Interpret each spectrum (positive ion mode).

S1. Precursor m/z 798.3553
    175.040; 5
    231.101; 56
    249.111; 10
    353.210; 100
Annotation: Ion formula probably C36H57NNaO17+. Another ion of the same compound would help confirm this. tR 337 s.
Peak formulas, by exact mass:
- 231.101 = C14H15O3+
- 175.040 = C10H7O3+

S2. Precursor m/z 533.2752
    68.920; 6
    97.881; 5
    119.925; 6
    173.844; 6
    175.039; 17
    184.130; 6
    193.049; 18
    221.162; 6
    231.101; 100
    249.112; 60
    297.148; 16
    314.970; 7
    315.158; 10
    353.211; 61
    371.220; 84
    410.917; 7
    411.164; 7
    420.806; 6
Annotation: Ion formula probably C29H41O9+. tR 337 s.
Peak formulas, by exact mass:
- 411.164 = C20H27O9+
- 371.220 = C23H31O4+
- 353.211 = C23H29O3+
- 315.158 = C19H23O4+
- 297.148 = C19H21O3+
- 249.112 = C14H17O4+
- 231.101 = C14H15O3+
- 193.049 = C10H9O4+
- 175.039 = C10H7O3+

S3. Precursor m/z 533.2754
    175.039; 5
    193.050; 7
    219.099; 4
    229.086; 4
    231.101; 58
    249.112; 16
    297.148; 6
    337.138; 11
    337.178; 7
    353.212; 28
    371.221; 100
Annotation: Ion formula probably C29H41O9+. tR 337 s.
Peak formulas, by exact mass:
- 371.221 = C23H31O4+
- 353.212 = C23H29O3+
- 337.178 = C22H25O3+
- 297.148 = C19H21O3+
- 249.112 = C14H17O4+
- 231.101 = C14H15O3+
- 229.086 = C14H13O3+
- 193.050 = C10H9O4+
- 175.039 = C10H7O3+

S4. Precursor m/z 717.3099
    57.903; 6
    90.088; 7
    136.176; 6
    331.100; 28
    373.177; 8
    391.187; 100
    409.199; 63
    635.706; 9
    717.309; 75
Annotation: Ion formula probably C35H50NaO14+. tR 339 s.
Peak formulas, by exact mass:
- 717.309 = precursor
- 409.199 = C23H30NaO5+
- 391.187 = C23H28NaO4+
- 373.177 = C23H26NaO3+
- 331.100 = C12H20NaO9+

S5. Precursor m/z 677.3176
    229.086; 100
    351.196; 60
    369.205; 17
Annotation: Ion formula probably C33H50NaO13+. Another ion of the same compound would help confirm this. tR 339 s.
Peak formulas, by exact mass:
- 351.196 = C23H27O3+
- 229.086 = C14H13O3+

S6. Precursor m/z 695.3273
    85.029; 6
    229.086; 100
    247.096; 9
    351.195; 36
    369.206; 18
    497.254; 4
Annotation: Ion formula probably C35H51O14+. Another ion of the same compound would help confirm this. tR 340 s.
Peak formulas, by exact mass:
- 497.254 = C29H37O7+
- 369.206 = C23H29O4+
- 351.195 = C23H27O3+
- 247.096 = C14H15O4+
- 229.086 = C14H13O3+
- 85.029 = C4H5O2+

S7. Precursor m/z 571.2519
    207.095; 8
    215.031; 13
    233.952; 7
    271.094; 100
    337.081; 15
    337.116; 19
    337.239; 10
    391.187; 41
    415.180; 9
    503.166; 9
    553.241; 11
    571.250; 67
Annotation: Ion C29H40NaO10+, likely [M+Na]+ of C29H40O10; structure open. tR 340 s.
Peak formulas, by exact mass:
- 571.250 = precursor
- 553.241 = C29H38NaO9+ (H2O lost)
- 391.187 = C23H28NaO4+
- 337.239 = C20H33O4+
- 271.094 = C14H16NaO4+
- 215.031 = C10H8NaO4+

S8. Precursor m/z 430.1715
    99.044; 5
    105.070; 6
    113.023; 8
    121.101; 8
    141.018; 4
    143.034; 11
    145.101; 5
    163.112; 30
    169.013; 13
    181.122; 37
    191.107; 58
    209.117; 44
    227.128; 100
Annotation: Ion C19H28NO10+, likely [M+NH4]+ of C19H24O10; structure open. This scan alone may not settle the call. tR 341 s.
Ranked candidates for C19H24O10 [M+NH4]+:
- C=CCc1ccc(OC2OC(COC(=O)CC(=O)O)C(O)C(O)C2O)c(OC)c1: 21%
- none of these: 79%
Peak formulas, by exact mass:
- 227.128 = C12H19O4+
- 209.117 = C12H17O3+
- 191.107 = C12H15O2+
- 181.122 = C11H17O2+
- 169.013 = C7H5O5+
- 163.112 = C11H15O+
- 145.101 = C11H13+
- 143.034 = C6H7O4+
- 141.018 = C6H5O4+
- 121.101 = C9H13+
- 113.023 = C5H5O3+
- 105.070 = C8H9+
- 99.044 = C5H7O2+

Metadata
Source: Peperomia obtusifolia
Acquired on: Orbitrap Fusion
Material: stem
Setting: botanical garden, adult live plants
Data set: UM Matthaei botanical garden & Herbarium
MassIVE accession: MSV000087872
